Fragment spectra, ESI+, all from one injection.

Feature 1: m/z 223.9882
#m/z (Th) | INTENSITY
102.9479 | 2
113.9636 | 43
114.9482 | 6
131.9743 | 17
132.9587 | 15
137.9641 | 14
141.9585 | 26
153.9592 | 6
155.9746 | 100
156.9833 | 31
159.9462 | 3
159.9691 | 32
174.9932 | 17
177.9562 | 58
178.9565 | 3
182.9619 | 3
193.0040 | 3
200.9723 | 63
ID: Likely inorganic or metal-containing ion. Observed at 13.3 min.

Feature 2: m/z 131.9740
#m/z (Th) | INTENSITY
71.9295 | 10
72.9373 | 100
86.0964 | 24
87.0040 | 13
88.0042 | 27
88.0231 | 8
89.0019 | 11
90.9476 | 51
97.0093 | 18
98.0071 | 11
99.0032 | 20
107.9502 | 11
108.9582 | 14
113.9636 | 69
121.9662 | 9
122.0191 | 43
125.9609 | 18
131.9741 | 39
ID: Probably not a sample metabolite as such: iron adduct ion, FeC2H6NO2+. Observed at 13.3 min.

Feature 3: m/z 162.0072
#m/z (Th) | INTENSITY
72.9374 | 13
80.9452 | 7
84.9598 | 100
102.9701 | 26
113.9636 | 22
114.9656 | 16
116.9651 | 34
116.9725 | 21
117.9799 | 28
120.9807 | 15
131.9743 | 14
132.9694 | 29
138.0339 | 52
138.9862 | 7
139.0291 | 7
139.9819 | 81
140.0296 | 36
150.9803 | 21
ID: Likely inorganic or metal-containing ion. Observed at 13.3 min.

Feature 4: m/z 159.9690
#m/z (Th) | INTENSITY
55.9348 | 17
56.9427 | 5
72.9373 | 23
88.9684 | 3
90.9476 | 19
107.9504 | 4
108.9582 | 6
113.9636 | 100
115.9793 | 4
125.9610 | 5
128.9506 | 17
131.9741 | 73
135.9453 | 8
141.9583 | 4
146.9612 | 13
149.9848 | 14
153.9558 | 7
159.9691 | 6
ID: Likely inorganic or metal-containing ion. Observed at 13.3 min.

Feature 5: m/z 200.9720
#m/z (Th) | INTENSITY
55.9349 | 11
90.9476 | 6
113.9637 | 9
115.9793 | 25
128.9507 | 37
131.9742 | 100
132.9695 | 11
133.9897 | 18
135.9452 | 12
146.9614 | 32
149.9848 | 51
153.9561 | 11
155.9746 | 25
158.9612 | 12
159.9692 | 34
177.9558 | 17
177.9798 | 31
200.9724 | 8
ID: Probably not a sample metabolite as such: iron adduct ion, FeC5H7NO4+. Observed at 13.3 min.

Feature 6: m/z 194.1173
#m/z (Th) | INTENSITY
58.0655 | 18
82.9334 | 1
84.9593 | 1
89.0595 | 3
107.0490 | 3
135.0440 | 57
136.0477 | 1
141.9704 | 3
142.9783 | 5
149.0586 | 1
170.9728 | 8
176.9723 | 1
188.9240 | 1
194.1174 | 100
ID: Tentatively (4-carboxyphenyl)methyl-trimethylazanium, C[N+](C)(C)Cc1ccc(C(=O)O)cc1 or a related isomer (C11H16NO2, [M]+). Observed at 13.3 min.
Chance of each structure for C11H16NO2 [M]+: (4-carboxyphenyl)methyl-trimethylazanium, C[N+](C)(C)Cc1ccc(C(=O)O)cc1 (34%); (3-carboxyphenyl)methyl-trimethylazanium, C[N+](C)(C)Cc1cccc(C(=O)O)c1 (6%); something else (60%)
Assigned peaks: 58.0655 C3H8N+; 107.0490 C7H7O+; 135.0440 C8H7O2+; 194.1174 C11H16NO2+ precursor

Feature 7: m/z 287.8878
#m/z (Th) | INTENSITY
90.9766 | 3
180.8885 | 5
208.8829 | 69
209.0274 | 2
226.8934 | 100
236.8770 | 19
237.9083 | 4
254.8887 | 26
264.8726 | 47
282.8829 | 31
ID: Likely inorganic or metal-containing ion. Observed at 13.4 min.

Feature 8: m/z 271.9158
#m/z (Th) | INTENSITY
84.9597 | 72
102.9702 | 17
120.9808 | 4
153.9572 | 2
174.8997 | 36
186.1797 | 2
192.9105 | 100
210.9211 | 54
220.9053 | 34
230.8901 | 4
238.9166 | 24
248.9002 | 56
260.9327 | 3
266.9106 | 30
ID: Likely inorganic or metal-containing ion. Observed at 13.4 min.

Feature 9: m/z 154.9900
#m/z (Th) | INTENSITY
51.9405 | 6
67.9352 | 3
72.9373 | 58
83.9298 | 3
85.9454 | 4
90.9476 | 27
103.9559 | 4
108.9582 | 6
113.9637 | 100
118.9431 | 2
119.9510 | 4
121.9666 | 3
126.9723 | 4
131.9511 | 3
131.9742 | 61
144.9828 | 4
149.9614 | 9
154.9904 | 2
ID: Likely inorganic or metal-containing ion. Observed at 13.4 min.

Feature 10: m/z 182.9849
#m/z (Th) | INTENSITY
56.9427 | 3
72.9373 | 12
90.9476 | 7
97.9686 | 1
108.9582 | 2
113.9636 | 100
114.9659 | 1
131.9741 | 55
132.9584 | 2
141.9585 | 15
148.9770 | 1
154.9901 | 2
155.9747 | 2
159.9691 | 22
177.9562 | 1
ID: Likely inorganic or metal-containing ion. Observed at 13.4 min.

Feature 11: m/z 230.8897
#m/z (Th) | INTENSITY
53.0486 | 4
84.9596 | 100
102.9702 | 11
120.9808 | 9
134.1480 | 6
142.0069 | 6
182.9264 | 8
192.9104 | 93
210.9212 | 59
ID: Likely inorganic or metal-containing ion. Observed at 13.5 min.

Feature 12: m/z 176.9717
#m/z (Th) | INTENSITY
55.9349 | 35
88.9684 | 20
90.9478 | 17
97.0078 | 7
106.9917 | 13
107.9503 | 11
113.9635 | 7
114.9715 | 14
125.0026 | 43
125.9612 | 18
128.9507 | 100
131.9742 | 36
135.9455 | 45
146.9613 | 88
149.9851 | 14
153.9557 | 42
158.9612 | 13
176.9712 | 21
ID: Likely inorganic or metal-containing ion. Observed at 13.5 min.

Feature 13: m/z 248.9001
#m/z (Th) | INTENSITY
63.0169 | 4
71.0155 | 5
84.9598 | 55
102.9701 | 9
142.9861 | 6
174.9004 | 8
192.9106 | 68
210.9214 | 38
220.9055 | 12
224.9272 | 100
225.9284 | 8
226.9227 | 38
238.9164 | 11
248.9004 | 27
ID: Likely inorganic or metal-containing ion. Observed at 13.5 min.

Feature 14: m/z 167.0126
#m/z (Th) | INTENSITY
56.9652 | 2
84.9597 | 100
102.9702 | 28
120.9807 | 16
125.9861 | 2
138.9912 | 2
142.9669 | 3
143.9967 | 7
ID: Likely inorganic or metal-containing ion. Observed at 13.5 min.

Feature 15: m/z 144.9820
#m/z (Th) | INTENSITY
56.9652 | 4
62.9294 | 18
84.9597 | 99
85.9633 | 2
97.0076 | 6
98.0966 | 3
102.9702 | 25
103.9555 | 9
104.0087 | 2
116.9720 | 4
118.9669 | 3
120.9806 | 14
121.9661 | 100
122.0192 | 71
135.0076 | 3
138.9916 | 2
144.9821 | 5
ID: Likely inorganic or metal-containing ion. Observed at 13.5 min.

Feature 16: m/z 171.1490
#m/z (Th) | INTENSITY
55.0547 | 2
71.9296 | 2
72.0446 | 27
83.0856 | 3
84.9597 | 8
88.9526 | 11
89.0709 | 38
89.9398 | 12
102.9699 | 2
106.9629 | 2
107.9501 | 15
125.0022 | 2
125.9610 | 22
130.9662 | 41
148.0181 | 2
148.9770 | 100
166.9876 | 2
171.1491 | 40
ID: Ion formula probably C9H19N2O+. Much of the strong signal is not assigned to this ion. Observed at 13.5 min.

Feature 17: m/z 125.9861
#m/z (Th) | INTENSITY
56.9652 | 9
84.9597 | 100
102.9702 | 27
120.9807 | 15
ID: Probably not a sample metabolite as such: calcium adduct ion, CaC3H4NO2+. Observed at 13.6 min.

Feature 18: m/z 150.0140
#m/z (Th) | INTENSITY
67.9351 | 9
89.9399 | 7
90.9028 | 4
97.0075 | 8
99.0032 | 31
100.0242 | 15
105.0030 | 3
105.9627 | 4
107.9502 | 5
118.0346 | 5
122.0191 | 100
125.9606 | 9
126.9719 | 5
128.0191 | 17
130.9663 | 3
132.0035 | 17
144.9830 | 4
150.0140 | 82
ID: Precursor loses H2O to 132.0035, CO to 122.0191. Formula: undetermined. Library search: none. Observed at 13.6 min.

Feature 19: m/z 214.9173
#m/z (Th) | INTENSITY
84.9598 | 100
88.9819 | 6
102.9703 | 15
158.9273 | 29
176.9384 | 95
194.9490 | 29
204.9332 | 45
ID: Likely inorganic or metal-containing ion. Observed at 13.6 min.

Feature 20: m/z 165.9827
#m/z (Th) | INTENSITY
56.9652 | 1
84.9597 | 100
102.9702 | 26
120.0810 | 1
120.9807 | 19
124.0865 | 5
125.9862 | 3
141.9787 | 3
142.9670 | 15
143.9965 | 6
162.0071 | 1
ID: Likely inorganic or metal-containing ion. Observed at 13.7 min.

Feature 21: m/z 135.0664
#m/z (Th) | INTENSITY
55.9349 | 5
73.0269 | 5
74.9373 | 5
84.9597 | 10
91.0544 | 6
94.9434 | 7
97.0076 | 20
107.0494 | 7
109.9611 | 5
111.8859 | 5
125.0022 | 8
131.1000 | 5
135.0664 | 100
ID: Ion formula probably C6H7N4+. A better scan would help confirm this. Observed at 13.7 min.

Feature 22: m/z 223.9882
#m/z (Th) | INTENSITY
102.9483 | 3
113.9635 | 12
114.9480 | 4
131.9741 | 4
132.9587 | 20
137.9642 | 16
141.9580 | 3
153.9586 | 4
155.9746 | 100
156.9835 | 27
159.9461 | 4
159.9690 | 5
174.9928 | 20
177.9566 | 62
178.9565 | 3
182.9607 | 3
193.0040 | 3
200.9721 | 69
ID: Likely inorganic or metal-containing ion. Observed at 13.8 min.

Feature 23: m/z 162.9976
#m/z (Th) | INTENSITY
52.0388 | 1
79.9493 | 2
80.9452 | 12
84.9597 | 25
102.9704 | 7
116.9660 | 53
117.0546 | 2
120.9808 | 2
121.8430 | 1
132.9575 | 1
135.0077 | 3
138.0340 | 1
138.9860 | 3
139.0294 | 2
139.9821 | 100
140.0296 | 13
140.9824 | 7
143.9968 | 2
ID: Likely inorganic or metal-containing ion. A better scan would help confirm this. Observed at 13.8 min.

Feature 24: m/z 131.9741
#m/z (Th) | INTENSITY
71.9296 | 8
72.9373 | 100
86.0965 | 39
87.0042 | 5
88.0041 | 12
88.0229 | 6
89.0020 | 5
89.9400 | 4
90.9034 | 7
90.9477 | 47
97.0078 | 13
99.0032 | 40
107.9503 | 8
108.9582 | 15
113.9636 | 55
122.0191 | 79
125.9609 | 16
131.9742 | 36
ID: Probably not a sample metabolite as such: iron adduct ion, FeC2H6NO2+. Observed at 13.8 min.

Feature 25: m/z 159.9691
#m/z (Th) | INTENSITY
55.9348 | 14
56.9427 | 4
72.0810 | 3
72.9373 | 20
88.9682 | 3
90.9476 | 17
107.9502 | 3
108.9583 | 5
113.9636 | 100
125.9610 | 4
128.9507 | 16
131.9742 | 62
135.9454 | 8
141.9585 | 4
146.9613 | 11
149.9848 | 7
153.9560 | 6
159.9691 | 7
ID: Likely inorganic or metal-containing ion. Observed at 13.8 min.

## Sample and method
Organism or sample type: Homo sapiens
Acquired on: Q Exactive
Preparation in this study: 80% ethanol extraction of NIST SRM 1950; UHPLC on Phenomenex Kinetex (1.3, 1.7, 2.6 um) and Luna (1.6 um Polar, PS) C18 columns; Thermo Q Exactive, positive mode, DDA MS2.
Dose: dilution factor 1
Material: serum (NIST SRM 1950)
Method: Kinetex 2.6 um C18
Extract: 80% ethanol
Dataset: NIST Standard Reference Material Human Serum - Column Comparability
